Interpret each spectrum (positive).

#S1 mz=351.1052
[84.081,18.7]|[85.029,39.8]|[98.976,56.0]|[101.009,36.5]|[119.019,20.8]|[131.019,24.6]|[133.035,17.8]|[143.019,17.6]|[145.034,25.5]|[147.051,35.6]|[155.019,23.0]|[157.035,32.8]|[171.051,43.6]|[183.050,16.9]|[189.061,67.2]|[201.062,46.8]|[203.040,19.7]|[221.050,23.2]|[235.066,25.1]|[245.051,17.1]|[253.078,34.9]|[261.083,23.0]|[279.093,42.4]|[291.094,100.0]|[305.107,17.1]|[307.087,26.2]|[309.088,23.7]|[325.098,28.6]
Fragments with one fitting formula: 85.029 C4H5O2+, 84.081 C5H10N+. Often a marker: 84.081 (lysine or pipecolate immonium); isomers are possible. No formula scored well. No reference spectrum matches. CE 27.5.

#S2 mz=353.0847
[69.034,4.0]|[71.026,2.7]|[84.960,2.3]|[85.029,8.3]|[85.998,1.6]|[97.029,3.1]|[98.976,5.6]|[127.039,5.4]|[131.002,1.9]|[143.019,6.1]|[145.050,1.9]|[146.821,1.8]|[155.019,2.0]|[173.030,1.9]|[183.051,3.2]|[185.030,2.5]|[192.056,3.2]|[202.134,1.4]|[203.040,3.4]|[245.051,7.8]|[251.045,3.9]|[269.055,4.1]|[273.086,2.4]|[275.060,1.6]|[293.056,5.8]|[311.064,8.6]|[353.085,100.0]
Fragments with one fitting formula: 145.050 C6H9O4+, 127.039 C6H7O3+, 97.029 C5H5O2+, 85.029 C4H5O2+. No formula scored well. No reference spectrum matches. CE 27.5.

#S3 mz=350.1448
[61.029,2.0]|[65.039,5.4] "C5H5+"|[69.034,4.7] "C4H5O+"|[70.922,2.3]|[81.034,1.4]|[83.050,2.4]|[85.029,14.9] "C4H5O2+"|[93.034,4.3] "C6H5O+"|[97.029,3.2]|[111.045,24.8] "C6H7O2+"|[121.040,1.7]|[127.039,1.7]|[135.080,1.2]|[139.039,72.9] "C7H7O3+"|[145.049,1.1]|[147.044,1.1]|[156.042,2.1]|[170.079,1.1]|[171.065,100.0] "C8H11O4+ (loss of C6H13NO5)"|[263.135,1.0]|[329.027,1.0]
Tentatively COc1ccc(O)c(OC2OC(CO)C(O)C(O)C2O)c1OC or a related isomer (C14H20O9, [M+NH4]+). Likely class: Organooxygen compounds. Confidence 0.51. CE 27.5.
Candidates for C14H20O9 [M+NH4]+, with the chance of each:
  Koaburaside, COc1cc(OC2OC(CO)C(O)C(O)C2O)cc(OC)c1O, p=23%
  Leonuriside A, COc1cc(O)cc(OC)c1OC1OC(CO)C(O)C(O)C1O, p=10%
  COc1ccc(O)c(OC2OC(CO)C(O)C(O)C2O)c1OC, p=5%
  something else, p=62%

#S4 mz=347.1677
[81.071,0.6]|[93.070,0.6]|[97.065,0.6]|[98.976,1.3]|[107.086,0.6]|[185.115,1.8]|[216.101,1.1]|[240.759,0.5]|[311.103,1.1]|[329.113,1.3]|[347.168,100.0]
Tentative composition C14H28NaO8+. CE 27.5.

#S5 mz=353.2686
[55.055,13.1] "C4H7+"|[67.055,68.9] "C5H7+"|[69.071,9.3] "C5H9+"|[79.055,38.8] "C6H7+"|[81.071,77.2] "C6H9+"|[91.055,21.6] "C7H7+"|[93.071,50.1] "C7H9+"|[95.086,61.0] "C7H11+"|[105.070,16.2] "C8H9+"|[107.086,33.3] "C8H11+"|[109.102,32.0] "C8H13+"|[119.086,12.5] "C9H11+"|[121.102,34.2] "C9H13+"|[123.117,22.4] "C9H15+"|[131.086,17.1] "C10H11+"|[133.101,14.2] "C10H13+"|[135.117,26.5] "C10H15+"|[145.102,16.4] "C11H13+"|[147.117,12.1] "C11H15+"|[149.132,19.1] "C11H17+"|[159.117,12.2] "C12H15+ (loss of C9H22O4)"|[161.132,10.5] "C12H17+ (loss of C9H20O4)"|[163.149,11.1] "C12H19+ (loss of C9H18O4)"|[173.133,17.9] "C13H17+ (loss of C8H20O4)"|[243.211,29.5] "C18H27+ (loss of C3H10O4)"|[261.222,100.0] "C18H29O+ (loss of C3H8O3)"|[335.257,9.2]|[353.269,34.0] "precursor"
Tentatively the lipid MG 18:3 (C21H36O4, [M+H]+). Confidence 0.57. CE 27.5.

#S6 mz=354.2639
[55.055,5.5] "C4H7+"|[62.061,61.0] "C2H8NO+"|[67.055,7.7] "C5H7+"|[69.071,5.5] "C5H9+"|[71.086,9.6] "C5H11+"|[79.055,6.7] "C6H7+"|[81.070,6.9] "C6H9+"|[83.086,2.3]|[91.055,3.6]|[93.071,5.1] "C7H9+"|[95.086,4.2] "C7H11+"|[99.081,4.1] "C6H11O+"|[105.070,2.8]|[107.049,2.7]|[107.086,4.8] "C8H11+"|[121.065,2.4]|[124.112,3.6]|[137.060,3.0]|[177.127,2.6]|[196.133,7.3] "C11H18NO2+ (loss of C9H18O2)"|[214.145,5.1] "C11H20NO3+ (loss of C9H16O)"|[238.180,3.5]|[275.201,5.8] "C18H27O2+ (loss of C2H9NO2)"|[293.211,20.2] "C18H29O3+ (loss of C2H7NO)"|[318.243,9.0] "C20H32NO2+ (loss of 2 H2O)"|[336.253,100.0] "C20H34NO3+ (loss of H2O)"|[337.238,3.3]|[354.263,5.5] "precursor"
Tentatively the lipid NAE 18:3;O2 (C20H35NO4, [M+H]+). Confidence 0.77. CE 27.5.

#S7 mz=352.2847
[55.055,2.5] "C4H7+"|[56.051,2.0] "C3H6N+"|[67.055,2.3] "C5H7+"|[69.071,3.5] "C5H9+"|[74.061,5.8] "C3H8NO+"|[79.055,3.1] "C6H7+"|[81.071,4.8] "C6H9+"|[91.055,1.6] "C7H7+"|[93.071,3.8] "C7H9+"|[95.086,3.8] "C7H11+"|[105.070,2.7] "C8H9+"|[107.086,4.5] "C8H11+"|[109.102,1.4] "C8H13+"|[119.086,3.5] "C9H11+"|[121.102,1.7] "C9H13+"|[133.102,2.7] "C10H13+"|[135.117,1.3] "C10H15+"|[137.060,2.0] "C8H9O2+"|[142.123,2.0] "C8H16NO+"|[147.117,1.7] "C11H15+"|[149.133,1.4] "C11H17+"|[161.133,3.2] "C12H17+ (loss of C9H21NO3)"|[175.148,1.4] "C13H19+ (loss of C8H19NO3)"|[206.154,10.2] "C13H20NO+ (loss of C8H18O2)"|[208.170,2.8] "C13H22NO+ (loss of C8H16O2)"|[222.185,4.5] "C14H24NO+ (loss of C7H14O2)"|[292.226,1.6]|[352.285,100.0] "precursor"
C21H38NO3+; most likely C21H37NO3 as [M+H]+. No structure assigned. Confidence 0.83. CE 27.5.

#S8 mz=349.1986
[55.055,4.6] "C4H7+"|[57.034,3.4] "C3H5O+"|[67.055,9.7] "C5H7+"|[69.071,6.2] "C5H9+"|[79.055,9.4] "C6H7+"|[81.071,13.5] "C6H9+"|[83.086,2.4] "C6H11+"|[91.055,10.3] "C7H7+"|[93.071,8.8] "C7H9+"|[95.086,5.9] "C7H11+"|[96.082,2.3]|[97.065,3.0] "C6H9O+"|[105.070,11.1] "C8H9+"|[107.086,7.5] "C8H11+"|[109.065,2.1] "C7H9O+"|[109.102,3.0] "C8H13+"|[117.070,4.3] "C9H9+"|[119.086,9.6] "C9H11+"|[121.102,3.4] "C9H13+"|[131.086,5.3] "C10H11+"|[133.101,8.5] "C10H13+"|[135.117,2.3] "C10H15+"|[145.101,5.2] "C11H13+"|[147.117,4.0] "C11H15+"|[159.117,4.8] "C12H15+ (loss of C6H15NaO5)"|[257.190,5.8] "C18H25O+ (loss of H5NaO4)"|[275.201,9.7] "C18H27O2+ (loss of H3NaO3)"|[349.199,100.0] "precursor"
C18H30NaO5+; most likely C18H30O5 as [M+Na]+. No structure assigned. Confidence 0.81. CE 27.5.

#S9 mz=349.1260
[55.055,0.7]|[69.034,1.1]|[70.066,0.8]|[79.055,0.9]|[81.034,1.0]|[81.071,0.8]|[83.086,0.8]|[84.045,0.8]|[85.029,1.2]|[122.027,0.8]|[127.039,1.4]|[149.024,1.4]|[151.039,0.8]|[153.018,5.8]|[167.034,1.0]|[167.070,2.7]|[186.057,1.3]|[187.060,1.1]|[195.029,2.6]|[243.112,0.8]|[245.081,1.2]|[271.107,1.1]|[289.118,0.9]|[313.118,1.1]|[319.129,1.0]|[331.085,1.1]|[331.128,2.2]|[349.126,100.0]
Fragments with one fitting formula: 127.039 C6H7O3+, 85.029 C4H5O2+, 84.045 C4H6NO+, 81.071 C6H9+, 81.034 C5H5O+, 79.055 C6H7+. No formula scored well. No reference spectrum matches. CE 27.5.

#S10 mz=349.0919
[69.906,4.8]|[107.050,10.9] "C7H7O+"|[111.044,6.3] "C6H7O2+"|[121.029,7.9] "C7H5O2+"|[123.044,13.4] "C7H7O2+"|[135.044,9.7] "C8H7O2+"|[139.039,7.7] "C7H7O3+"|[140.047,4.8]|[149.024,32.5] "C8H5O3+"|[152.047,7.7]|[153.018,100.0] "C7H5O4+ (loss of C10H12O4)"|[153.054,7.7] "C8H9O3+ (loss of C9H8O5)"|[155.070,6.4] "C8H11O3+ (loss of C9H6O5)"|[163.039,14.3] "C9H7O3+ (loss of C8H10O5)"|[167.034,16.1] "C8H7O4+ (loss of C9H10O4)"|[167.070,83.1] "C9H11O3+ (loss of C8H6O5)"|[191.035,5.2] "C10H7O4+ (loss of C7H10O4)"|[195.029,78.7] "C9H7O5+ (loss of C8H10O3)"|[195.065,6.7] "C10H11O4+ (loss of C7H6O4)"|[215.069,7.7]|[223.060,12.9] "C11H11O5+ (loss of C6H6O3)"|[243.065,5.0]|[247.060,15.3] "C13H11O5+ (loss of C4H6O3)"|[271.060,13.1] "C15H11O5+ (loss of C2H6O3)"|[275.092,16.2] "C15H15O5+ (loss of C2H2O3)"|[303.086,47.4] "C16H15O6+ (loss of CH2O2)"|[331.082,28.2] "C17H15O7+ (loss of H2O)"|[349.092,6.0] "precursor"
Tentatively Dihydrosyringetin, COc1cc(C2Oc3cc(O)cc(O)c3C(=O)C2O)cc(OC)c1O or a related isomer (C17H16O8, [M+H]+). Likely class: Flavonoids. Confidence 0.50. CE 27.5.
Candidates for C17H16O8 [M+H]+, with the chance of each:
  Dihydrosyringetin, COc1cc(C2Oc3cc(O)cc(O)c3C(=O)C2O)cc(OC)c1O, p=11%
  something else, p=89%

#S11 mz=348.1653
[55.019,1.2]|[57.034,2.5]|[61.029,2.7]|[69.034,4.5] "C4H5O+"|[73.029,1.7]|[81.034,2.3]|[81.071,1.4]|[84.045,2.0]|[85.029,21.4] "C4H5O2+"|[86.097,1.3]|[91.055,14.2] "C7H7+"|[95.050,2.3]|[97.029,6.0] "C5H5O2+"|[99.045,1.3]|[109.029,1.6]|[119.050,11.8] "C8H7O+"|[122.027,1.1]|[127.039,3.9]|[136.052,1.2]|[136.062,1.4]|[137.060,1.6]|[145.050,3.8]|[151.076,100.0] "C9H11O2+ (loss of C6H15NO6)"|[165.091,1.8]|[169.086,12.2] "C9H13O3+ (loss of C6H13NO5)"|[180.087,1.6]|[193.086,2.1]|[277.108,1.6]
Likely COc1cc(CCO)ccc1OC1OC(CO)C(O)C(O)C1O or a close isomer (C15H22O8, [M+NH4]+). Likely class: Organooxygen compounds. Confidence 0.80. CE 27.5.

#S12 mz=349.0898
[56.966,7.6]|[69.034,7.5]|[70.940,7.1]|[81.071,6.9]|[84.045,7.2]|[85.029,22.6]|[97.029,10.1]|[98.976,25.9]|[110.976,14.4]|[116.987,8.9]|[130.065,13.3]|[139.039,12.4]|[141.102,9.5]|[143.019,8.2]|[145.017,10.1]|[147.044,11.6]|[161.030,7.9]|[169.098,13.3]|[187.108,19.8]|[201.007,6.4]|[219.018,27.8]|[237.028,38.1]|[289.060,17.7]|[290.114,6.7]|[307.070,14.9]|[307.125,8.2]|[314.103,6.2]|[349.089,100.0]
Fragments with one fitting formula: 169.098 C8H13N2O2+, 141.102 C7H13N2O+, 139.039 C7H7O3+, 130.065 C9H8N+, 97.029 C5H5O2+, 85.029 C4H5O2+, 69.034 C4H5O+. Often a marker: 130.065 (indole methylene); isomers are possible. No formula scored well. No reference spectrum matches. CE 27.5.

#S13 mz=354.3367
[55.055,12.3] "C4H7+"|[57.071,19.6] "C4H9+"|[58.030,3.2] "C2H4NO+"|[58.066,25.3] "C3H8N+"|[60.045,6.7] "C2H6NO+"|[67.055,12.1] "C5H7+"|[69.071,22.9] "C5H9+"|[70.029,3.3] "C3H4NO+"|[70.066,11.6] "C4H8N+"|[71.086,12.8] "C5H11+"|[81.071,15.3] "C6H9+"|[83.086,13.5] "C6H11+"|[84.082,6.6] "C5H10N+"|[85.102,4.0] "C6H13+"|[86.061,6.6] "C4H8NO+"|[95.086,19.0] "C7H11+"|[97.065,3.4] "C6H9O+"|[97.102,11.3] "C7H13+"|[109.102,10.9] "C8H13+"|[111.117,6.2] "C8H15+"|[123.117,4.5] "C9H15+"|[268.300,3.2] "C18H38N+ (loss of C4H6O2)"|[306.315,3.4] "C21H40N+ (loss of CH4O2)"|[307.300,4.1] "C21H39O+ (loss of CH5NO)"|[308.331,4.8] "C21H42N+ (loss of CH2O2)"|[326.342,5.4] "C21H44NO+ (loss of CO)"|[336.326,11.3] "C22H42NO+ (loss of H2O)"|[354.337,100.0] "precursor"
C22H44NO2+; most likely C22H43NO2 as [M+H]+. No structure assigned. Confidence 0.75. CE 27.5.

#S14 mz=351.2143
[55.019,1.1] "C3H3O+"|[55.055,1.3] "C4H7+"|[67.055,2.3] "C5H7+"|[69.071,0.9] "C5H9+"|[79.055,2.6] "C6H7+"|[81.034,1.2] "C5H5O+"|[81.071,3.0] "C6H9+"|[91.055,3.3] "C7H7+"|[93.070,2.9] "C7H9+"|[95.050,0.9] "C6H7O+"|[95.086,1.6] "C7H11+"|[97.029,0.7] "C5H5O2+"|[105.070,2.0] "C8H9+"|[107.086,1.7] "C8H11+"|[109.029,1.1] "C6H5O2+"|[109.101,1.1] "C8H13+"|[117.070,0.8] "C9H9+"|[119.086,1.3] "C9H11+"|[121.101,1.3] "C9H13+"|[127.039,1.5] "C6H7O3+"|[131.086,1.0] "C10H11+"|[133.101,1.1] "C10H13+"|[145.101,0.9] "C11H13+"|[147.117,1.4] "C11H15+"|[171.117,1.2] "C13H15+ (loss of C5H17NaO5)"|[207.138,0.8] "C13H19O2+ (loss of C5H13NaO3)"|[333.204,0.9] "C18H30NaO4+ (loss of H2O)"|[351.214,100.0] "precursor"
Tentative composition C18H32NaO5+. Confidence 0.59. CE 27.5.

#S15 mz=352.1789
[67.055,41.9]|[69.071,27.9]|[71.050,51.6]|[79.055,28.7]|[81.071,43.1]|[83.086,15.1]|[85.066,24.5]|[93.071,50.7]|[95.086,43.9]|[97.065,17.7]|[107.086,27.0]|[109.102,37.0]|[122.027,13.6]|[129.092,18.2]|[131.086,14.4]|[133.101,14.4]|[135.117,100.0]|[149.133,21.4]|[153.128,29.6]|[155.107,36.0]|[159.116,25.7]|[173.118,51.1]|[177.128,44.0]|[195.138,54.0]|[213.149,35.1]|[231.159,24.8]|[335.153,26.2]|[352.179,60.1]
Mass differences fit NH3 to 335.153. Fragments with one fitting formula: 173.118 C9H17O3+, 155.107 C9H15O2+, 153.128 C10H17O+, 149.133 C11H17+, 135.117 C10H15+, 133.101 C10H13+, 131.086 C10H11+, 129.092 C7H13O2+, 109.102 C8H13+, 107.086 C8H11+, 97.065 C6H9O+, 95.086 C7H11+, 93.071 C7H9+, 85.066 C5H9O+, 83.086 C6H11+, 81.071 C6H9+, 79.055 C6H7+. No formula scored well. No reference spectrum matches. CE 27.5.

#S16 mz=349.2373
[55.019,17.3] "C3H3O+"|[55.055,31.7] "C4H7+"|[57.034,18.8] "C3H5O+"|[67.055,52.2] "C5H7+"|[69.071,37.1] "C5H9+"|[79.055,75.1] "C6H7+"|[81.071,44.8] "C6H9+"|[91.055,49.2] "C7H7+"|[93.070,42.1] "C7H9+"|[95.086,25.9] "C7H11+"|[97.065,17.3] "C6H9O+"|[105.070,59.2] "C8H9+"|[107.050,20.0] "C7H7O+"|[107.086,74.5] "C8H11+"|[109.102,14.8] "C8H13+"|[117.070,19.4] "C9H9+"|[119.086,29.5] "C9H11+"|[121.101,13.2] "C9H13+"|[131.086,28.7] "C10H11+"|[133.101,42.5] "C10H13+"|[145.101,68.4] "C11H13+"|[147.117,23.0] "C11H15+"|[149.096,22.8] "C10H13O+"|[159.117,21.1] "C12H15+ (loss of C9H18O4)"|[239.180,15.4] "C18H23+ (loss of C3H10O4)"|[257.190,46.0] "C18H25O+ (loss of C3H8O3)"|[275.201,73.2] "C18H27O2+ (loss of C3H6O2)"|[349.238,100.0] "precursor"
Tentatively the lipid MG 18:4;O (C21H34O5, [M+H-H2O]+). Confidence 0.57. CE 27.5.

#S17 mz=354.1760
[55.019,2.0]|[55.055,5.2] "C4H7+"|[57.034,5.4] "C3H5O+"|[57.071,12.1] "C4H9+"|[69.071,2.0]|[71.050,2.2]|[73.029,2.1]|[81.071,9.4] "C6H9+"|[87.045,2.6]|[87.081,100.0] "C5H11O+"|[89.024,2.1]|[91.055,2.1]|[99.081,4.1] "C6H11O+"|[101.024,4.7] "C4H5O3+"|[105.071,2.1]|[115.039,8.9] "C5H7O3+"|[129.018,3.6]|[131.107,16.3] "C7H15O2+"|[143.034,6.8] "C6H7O4+"|[157.013,9.2] "C6H5O5+ (loss of C8H23NO4)"|[161.045,2.2]|[171.029,2.4]|[189.040,29.8] "C7H9O6+ (loss of C7H19NO3)"|[207.050,16.0] "C7H11O7+ (loss of C7H17NO2)"|[251.092,3.3]|[269.102,2.2]|[287.113,9.2] "C13H19O7+ (loss of CH9NO2)"|[319.138,7.0]
Tentative composition C14H28NO9+. Confidence 0.81. CE 27.5.

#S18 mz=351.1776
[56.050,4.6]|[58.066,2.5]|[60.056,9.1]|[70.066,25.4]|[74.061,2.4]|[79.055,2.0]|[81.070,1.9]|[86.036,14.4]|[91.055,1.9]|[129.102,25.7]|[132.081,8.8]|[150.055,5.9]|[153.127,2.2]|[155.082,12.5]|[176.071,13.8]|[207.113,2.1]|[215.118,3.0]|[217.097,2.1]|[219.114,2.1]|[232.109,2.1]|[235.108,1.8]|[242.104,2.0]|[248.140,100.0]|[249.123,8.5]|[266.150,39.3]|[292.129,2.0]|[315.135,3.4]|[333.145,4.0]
Fragments with one fitting formula: 155.082 C7H11N2O2+, 132.081 C9H10N+, 129.102 C6H13N2O+. Formula candidates: C15H23N6O4+ (score 0.22, explains 81%). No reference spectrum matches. CE 27.5.

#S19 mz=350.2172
[57.034,4.6] "C3H5O+"|[60.045,6.0]|[67.055,6.4] "C5H7+"|[69.034,10.9] "C4H5O+"|[69.071,5.2] "C5H9+"|[71.050,11.4] "C4H7O+"|[79.055,7.6] "C6H7+"|[81.071,11.1] "C6H9+"|[85.029,9.0] "C4H5O2+"|[91.055,4.6] "C7H7+"|[93.070,23.2] "C7H9+"|[95.086,18.0] "C7H11+"|[97.065,38.4] "C6H9O+"|[107.086,19.8] "C8H11+"|[109.102,8.9] "C8H13+"|[135.117,50.0] "C10H15+"|[145.076,13.4]|[147.092,20.8]|[153.128,59.5] "C10H17O+ (loss of C6H15NO6)"|[159.092,11.1]|[171.138,27.2] "C10H19O2+ (loss of C6H13NO5)"|[177.055,5.1] "C10H9O3+ (loss of C6H23NO4)"|[185.107,4.0]|[191.082,100.0]|[216.077,9.5]|[263.139,7.2]|[289.118,4.0]|[307.129,50.0]
C16H32NO7+; most likely C16H28O7 as [M+NH4]+. No structure assigned. Confidence 0.99. CE 27.5.

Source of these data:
Study organism: Robinia pseudoacacia
MS platform: Q Exactive
Project: Reference metabolome of Robinia pseudoacacia, several tissues, redundant spectra removed
